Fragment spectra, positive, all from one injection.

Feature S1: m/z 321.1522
big peaks | 321.1523 [C12H26NaO8+ (precursor)]
mid-size peaks | 109.0286 [C6H5O2+], 141.0550 [C7H9O3+ (C5H17NaO5 lost)]
small peaks | 70.0654, 85.0285 [C4H5O2+], 86.0965, 97.0286 [C5H5O2+], 110.0320, 142.0583, 145.0499 [C6H9O4+ (C6H17NaO4 lost)]
Annotation: Ion formula probably C12H26NaO8+. This ion alone may not settle the call. (p = 0.76). Eluted at 27 s.

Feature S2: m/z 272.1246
big peaks | 272.1245 [C11H18N3O5+ (precursor)]
mid-size peaks | 70.0655 [C4H8N+], 100.0758 [C5H10NO+ (C6H8N2O4 lost)], 101.0599 [C5H9O2+ (C6H9N3O3 lost)], 127.0393 [C6H7O3+ (C5H11N3O2 lost)], 128.0709 [C6H10NO2+ (C5H8N2O3 lost)], 158.0924 [C6H12N3O2+ (C5H6O3 lost)], 186.0878 [C7H12N3O3+ (C4H6O2 lost)], 198.0920, 226.1188 [C10H16N3O3+ (CH2O2 lost)]
Annotation: Ion C11H18N3O5+, likely [M+H]+ of C11H17N3O5; structure open. (p = 0.84). Eluted at 29 s.

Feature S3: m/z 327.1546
big peaks | 227.1029 [C10H15N2O4+ (C5H8O2 lost)], 327.1550 [C15H23N2O6+ (precursor)]
mid-size peaks | 89.0598 [C4H9O2+], 101.0599 [C5H9O2+], 127.0394 [C6H7O3+], 127.0507 [C5H7N2O2+], 264.8732, 310.1277
small peaks | 55.0548 [C4H7+], 228.1069
Annotation: Ion formula probably C15H23N2O6+. (p = 0.78). Eluted at 43 s.

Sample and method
Organism: Homo sapiens
MS platform: Q Exactive
Study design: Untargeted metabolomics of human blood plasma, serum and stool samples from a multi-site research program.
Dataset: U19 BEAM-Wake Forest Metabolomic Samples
